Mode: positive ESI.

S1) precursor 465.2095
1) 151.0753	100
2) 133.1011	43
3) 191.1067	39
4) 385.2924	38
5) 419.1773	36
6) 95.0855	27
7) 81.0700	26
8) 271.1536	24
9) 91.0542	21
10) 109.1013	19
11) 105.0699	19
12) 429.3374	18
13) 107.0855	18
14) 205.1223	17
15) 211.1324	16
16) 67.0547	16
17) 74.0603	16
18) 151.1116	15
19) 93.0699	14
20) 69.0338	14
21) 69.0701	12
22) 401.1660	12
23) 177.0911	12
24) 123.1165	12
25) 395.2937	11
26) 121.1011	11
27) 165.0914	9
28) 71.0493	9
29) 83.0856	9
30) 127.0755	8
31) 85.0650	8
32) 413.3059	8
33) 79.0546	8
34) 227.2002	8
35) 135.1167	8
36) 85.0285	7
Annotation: Small ions: 135.1167 C10H15+, 127.0755 C7H11O2+, 123.1165 C9H15+, 121.1011 C9H13+, 109.1013 C8H13+, 107.0855 C8H11+, 105.0699 C8H9+, 95.0855 C7H11+, 93.0699 C7H9+, 91.0542 C7H7+, 85.0650 C5H9O+, 85.0285 C4H5O2+, 83.0856 C6H11+, 81.0700 C6H9+, 79.0546 C6H7+, 74.0603 C3H8NO+, 71.0493 C4H7O+, 69.0701 C5H9+, 69.0338 C4H5O+, 67.0547 C5H7+. Tentative formulas, best first: C19H33N2O11+ (89% of fragment height). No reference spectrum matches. Observed at 345 s.

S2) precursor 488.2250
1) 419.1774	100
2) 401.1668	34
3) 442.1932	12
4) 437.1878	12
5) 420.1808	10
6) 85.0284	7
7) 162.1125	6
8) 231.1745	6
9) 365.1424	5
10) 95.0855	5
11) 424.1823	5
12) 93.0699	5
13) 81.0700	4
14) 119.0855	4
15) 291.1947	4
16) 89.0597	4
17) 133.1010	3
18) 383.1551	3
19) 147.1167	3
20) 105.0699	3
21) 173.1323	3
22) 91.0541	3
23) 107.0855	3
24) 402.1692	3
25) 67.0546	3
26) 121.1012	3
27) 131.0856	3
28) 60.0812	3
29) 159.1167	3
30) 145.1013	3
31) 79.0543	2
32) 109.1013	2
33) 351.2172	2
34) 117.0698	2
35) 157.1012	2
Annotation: Small ions: 162.1125 C7H16NO3+, 85.0284 C4H5O2+. Tentative formulas, best first: C19H39NO11P+ (88% of fragment height). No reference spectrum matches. Observed at 344 s.

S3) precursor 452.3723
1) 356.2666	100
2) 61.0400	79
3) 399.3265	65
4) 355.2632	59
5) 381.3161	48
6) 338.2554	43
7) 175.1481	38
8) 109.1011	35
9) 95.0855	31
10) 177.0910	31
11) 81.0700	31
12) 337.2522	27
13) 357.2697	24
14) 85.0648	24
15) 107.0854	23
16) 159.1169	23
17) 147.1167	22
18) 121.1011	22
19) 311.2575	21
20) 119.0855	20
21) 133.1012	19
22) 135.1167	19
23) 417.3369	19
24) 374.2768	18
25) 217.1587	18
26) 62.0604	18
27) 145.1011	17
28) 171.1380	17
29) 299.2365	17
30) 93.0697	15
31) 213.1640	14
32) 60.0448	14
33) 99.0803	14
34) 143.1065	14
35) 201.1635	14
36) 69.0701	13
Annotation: C27H50NO4+; most likely C27H46O4 as [M+NH4]+. No structure assigned. Class: Steroids and steroid derivatives. This scan alone may not settle the call. Observed at 345 s.
Chance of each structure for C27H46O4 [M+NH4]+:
- 0.07 Bile acid, CCC1C(O)C2C3CCC(C(C)CC(C)C(=O)O)C3(C)CCC2C2(C)CCC(O)CC12
- 0.07 3beta,7beta-Dihydroxy-5beta-cholestan-26-oic acid, CC(CCCC(C)C1CCC2C3C(O)CC4CC(O)CCC4(C)C3CCC12C)C(=O)O
- 0.04 CC(CCC(O)C(C)(C)O)C1CCC2C3C(O)CC4CC(=O)CCC4(C)C3CCC12C
- 0.82 something else
Peaks:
- m/z 69.0701 C5H9+
- m/z 81.0700 C6H9+
- m/z 85.0648 C5H9O+
- m/z 93.0697 C7H9+
- m/z 95.0855 C7H11+
- m/z 99.0803 C6H11O+
- m/z 107.0854 C8H11+
- m/z 109.1011 C8H13+
- m/z 119.0855 C9H11+
- m/z 121.1011 C9H13+
- m/z 135.1167 C10H15+
- m/z 143.1065 C8H15O2+
- m/z 145.1011 C11H13+
- m/z 147.1167 C11H15+
- m/z 159.1169 C12H15+
- m/z 171.1380 C10H19O2+
- m/z 175.1481 C13H19+
- m/z 177.0910 C11H13O2+
- m/z 201.1635 C15H21+
- m/z 213.1640 C16H21+
- m/z 217.1587 C15H21O+
- m/z 311.2575 C19H35O3+
- m/z 381.3161 C27H41O+ (H9NO3 lost)
- m/z 399.3265 C27H43O2+ (2 H2O + NH3 lost)
- m/z 417.3369 C27H45O3+ (H2O + NH3 lost)

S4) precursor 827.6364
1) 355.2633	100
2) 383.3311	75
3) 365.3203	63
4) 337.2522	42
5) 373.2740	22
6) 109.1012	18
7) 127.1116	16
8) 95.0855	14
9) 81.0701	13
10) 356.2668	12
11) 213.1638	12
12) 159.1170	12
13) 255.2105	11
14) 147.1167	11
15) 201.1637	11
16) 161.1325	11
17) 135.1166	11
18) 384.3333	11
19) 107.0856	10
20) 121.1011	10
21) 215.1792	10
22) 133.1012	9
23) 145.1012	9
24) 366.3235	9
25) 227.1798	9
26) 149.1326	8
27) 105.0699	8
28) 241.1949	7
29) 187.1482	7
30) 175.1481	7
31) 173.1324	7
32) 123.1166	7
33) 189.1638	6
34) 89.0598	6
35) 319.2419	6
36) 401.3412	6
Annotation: Likely the lipid CAR 16:1;O (C23H43NO5, [2M+H]+). This ion alone may not settle the call. Observed at 346 s.
Peaks:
- m/z 81.0701 C6H9+
- m/z 95.0855 C7H11+
- m/z 105.0699 C8H9+
- m/z 107.0856 C8H11+
- m/z 109.1012 C8H13+
- m/z 121.1011 C9H13+
- m/z 123.1166 C9H15+
- m/z 127.1116 C8H15O+
- m/z 135.1166 C10H15+
- m/z 145.1012 C11H13+
- m/z 147.1167 C11H15+
- m/z 149.1326 C11H17+
- m/z 159.1170 C12H15+
- m/z 161.1325 C12H17+
- m/z 173.1324 C13H17+
- m/z 175.1481 C13H19+
- m/z 187.1482 C14H19+
- m/z 189.1638 C14H21+
- m/z 201.1637 C15H21+
- m/z 213.1638 C16H21+
- m/z 215.1792 C16H23+
- m/z 227.1798 C17H23+
- m/z 241.1949 C18H25+
- m/z 255.2105 C19H27+
- m/z 319.2419 C24H31+
- m/z 337.2522 C24H33O+
- m/z 355.2633 C24H35O2+
- m/z 365.3203 C27H41+
- m/z 373.2740 C24H37O3+
- m/z 383.3311 C27H43O+
- m/z 401.3412 C27H45O2+

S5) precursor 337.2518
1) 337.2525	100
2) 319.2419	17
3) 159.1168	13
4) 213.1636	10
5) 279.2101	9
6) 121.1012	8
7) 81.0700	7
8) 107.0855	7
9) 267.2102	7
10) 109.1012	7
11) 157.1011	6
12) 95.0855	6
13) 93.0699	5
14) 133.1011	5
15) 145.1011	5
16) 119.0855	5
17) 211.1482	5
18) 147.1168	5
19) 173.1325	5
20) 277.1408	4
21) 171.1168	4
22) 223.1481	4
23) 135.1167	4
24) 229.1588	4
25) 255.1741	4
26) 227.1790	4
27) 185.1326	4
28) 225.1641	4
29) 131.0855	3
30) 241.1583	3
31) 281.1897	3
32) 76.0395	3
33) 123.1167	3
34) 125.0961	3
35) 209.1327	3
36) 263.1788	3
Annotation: Best ion formula, uncertain: C24H33O+. Observed at 346 s.
Peaks:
- m/z 81.0700 C6H9+
- m/z 93.0699 C7H9+
- m/z 95.0855 C7H11+
- m/z 107.0855 C8H11+
- m/z 109.1012 C8H13+
- m/z 119.0855 C9H11+
- m/z 121.1012 C9H13+
- m/z 123.1167 C9H15+
- m/z 125.0961 C8H13O+
- m/z 131.0855 C10H11+
- m/z 135.1167 C10H15+
- m/z 145.1011 C11H13+
- m/z 147.1168 C11H15+
- m/z 157.1011 C12H13+
- m/z 159.1168 C12H15+
- m/z 171.1168 C13H15+
- m/z 173.1325 C13H17+
- m/z 185.1326 C14H17+
- m/z 209.1327 C16H17+
- m/z 211.1482 C16H19+
- m/z 213.1636 C16H21+
- m/z 223.1481 C17H19+
- m/z 225.1641 C17H21+
- m/z 227.1790 C17H23+
- m/z 229.1588 C16H21O+
- m/z 241.1583 C17H21O+ (C7H12 lost)
- m/z 255.1741 C18H23O+ (C6H10 lost)
- m/z 263.1788 C20H23+ (C4H10O lost)
- m/z 267.2102 C20H27+ (C4H6O lost)
- m/z 279.2101 C21H27+ (C3H6O lost)
- m/z 281.1897 C20H25O+ (C4H8 lost)
- m/z 319.2419 C24H31+ (H2O lost)
- m/z 337.2525 C24H33O+ precursor

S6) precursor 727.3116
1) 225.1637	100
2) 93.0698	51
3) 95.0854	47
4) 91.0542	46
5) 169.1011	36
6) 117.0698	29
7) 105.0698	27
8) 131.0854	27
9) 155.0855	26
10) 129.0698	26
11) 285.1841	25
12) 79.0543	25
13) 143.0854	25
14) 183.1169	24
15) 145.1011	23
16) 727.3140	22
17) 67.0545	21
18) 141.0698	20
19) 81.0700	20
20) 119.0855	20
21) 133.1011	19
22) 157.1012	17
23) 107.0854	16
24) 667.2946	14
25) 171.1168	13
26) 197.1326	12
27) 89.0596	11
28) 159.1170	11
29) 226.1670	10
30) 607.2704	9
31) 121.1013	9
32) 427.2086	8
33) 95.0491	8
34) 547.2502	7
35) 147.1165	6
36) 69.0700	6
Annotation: Tentative formulas, best first: C30H51N2O18+ (100% of fragment height); C42H47O11+ (100% of fragment height). If C30H51N2O18+: fragment formulas: 667.2946 C28H47N2O16+, 607.2704 C26H43N2O14+, 547.2502 C24H39N2O12+, 427.2086 C20H31N2O8+, 285.1841 C19H25O2+, 225.1637 C17H21+, 197.1326 C15H17+, 183.1169 C14H15+, 171.1168 C13H15+, 169.1011 C13H13+, 159.1170 C12H15+, 157.1012 C12H13+, 155.0855 C12H11+, 147.1165 C11H15+, 145.1011 C11H13+, 143.0854 C11H11+, 141.0698 C11H9+, 131.0854 C10H11+, 129.0698 C10H9+, 121.1013 C9H13+, 119.0855 C9H11+, 117.0698 C9H9+, 107.0854 C8H11+, 105.0698 C8H9+, 95.0854 C7H11+, 95.0491 C6H7O+, 93.0698 C7H9+, 91.0542 C7H7+, 89.0596 C4H9O2+, 81.0700 C6H9+, 79.0543 C6H7+, 69.0700 C5H9+, 67.0545 C5H7+. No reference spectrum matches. Observed at 345 s.

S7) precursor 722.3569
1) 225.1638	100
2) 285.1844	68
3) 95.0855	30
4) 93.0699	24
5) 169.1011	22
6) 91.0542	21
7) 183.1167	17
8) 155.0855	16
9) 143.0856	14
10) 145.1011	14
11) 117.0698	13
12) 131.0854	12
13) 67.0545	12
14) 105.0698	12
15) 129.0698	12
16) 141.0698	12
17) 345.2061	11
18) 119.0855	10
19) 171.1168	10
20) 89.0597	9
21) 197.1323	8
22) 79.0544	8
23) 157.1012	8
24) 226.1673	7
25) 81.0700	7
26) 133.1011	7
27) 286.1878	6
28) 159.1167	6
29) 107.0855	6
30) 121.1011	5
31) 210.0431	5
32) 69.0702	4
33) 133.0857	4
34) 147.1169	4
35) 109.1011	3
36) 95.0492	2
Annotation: Tentative formulas, best first: C33H56NO16+ (100% of fragment height). The first would be C33H52O16 as [M+NH4]+. If C33H56NO16+: fragment formulas: 345.2061 C21H29O4+, 285.1844 C19H25O2+, 225.1638 C17H21+, 197.1323 C15H17+, 183.1167 C14H15+, 171.1168 C13H15+, 169.1011 C13H13+, 159.1167 C12H15+, 157.1012 C12H13+, 155.0855 C12H11+, 145.1011 C11H13+, 143.0856 C11H11+, 141.0698 C11H9+, 131.0854 C10H11+, 129.0698 C10H9+, 121.1011 C9H13+, 119.0855 C9H11+, 117.0698 C9H9+, 107.0855 C8H11+, 105.0698 C8H9+, 95.0855 C7H11+, 93.0699 C7H9+, 91.0542 C7H7+, 89.0597 C4H9O2+, 81.0700 C6H9+, 79.0544 C6H7+, 67.0545 C5H7+. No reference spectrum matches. Observed at 344 s.

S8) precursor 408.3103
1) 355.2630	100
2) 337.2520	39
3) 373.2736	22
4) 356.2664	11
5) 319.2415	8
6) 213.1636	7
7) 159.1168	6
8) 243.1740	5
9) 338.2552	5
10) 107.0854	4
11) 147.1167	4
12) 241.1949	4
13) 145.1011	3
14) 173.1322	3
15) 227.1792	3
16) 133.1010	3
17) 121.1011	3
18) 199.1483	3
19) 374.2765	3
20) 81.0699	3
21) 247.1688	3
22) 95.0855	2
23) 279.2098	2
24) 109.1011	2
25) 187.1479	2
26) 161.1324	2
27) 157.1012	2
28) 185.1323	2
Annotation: Tentatively 7alpha-hydroxy-3-oxo-5beta-cholan-24-oate, CC(CCC(=O)O)C1CCC2C3C(O)CC4CC(=O)CCC4(C)C3CCC12C or a related isomer (C24H38O4, [M+NH4]+). Observed at 345 s.
Chance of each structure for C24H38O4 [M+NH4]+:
- 0.30 Apocholic acid, CC(CCC(=O)O)C1CCC2=C3CCC4CC(O)CCC4(C)C3CC(O)C21C
- 0.12 7alpha-hydroxy-3-oxo-5beta-cholan-24-oate, CC(CCC(=O)O)C1CCC2C3C(O)CC4CC(=O)CCC4(C)C3CCC12C
- 0.58 something else
Peaks:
- m/z 159.1168 C12H15+
- m/z 213.1636 C16H21+
- m/z 319.2415 C24H31+ (H11NO4 lost)
- m/z 337.2520 C24H33O+ (H9NO3 lost)
- m/z 355.2630 C24H35O2+ (2 H2O + NH3 lost)
- m/z 373.2736 C24H37O3+ (H2O + NH3 lost)

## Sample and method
Source: Homo sapiens
Acquired on: Q Exactive
Study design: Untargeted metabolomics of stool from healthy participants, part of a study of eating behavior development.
This injection: extract: ethanol-water (9:1); clinical group: healthy; material: stool; method: C18 RP-UHPLC, Q Exactive, positive mode
Dataset: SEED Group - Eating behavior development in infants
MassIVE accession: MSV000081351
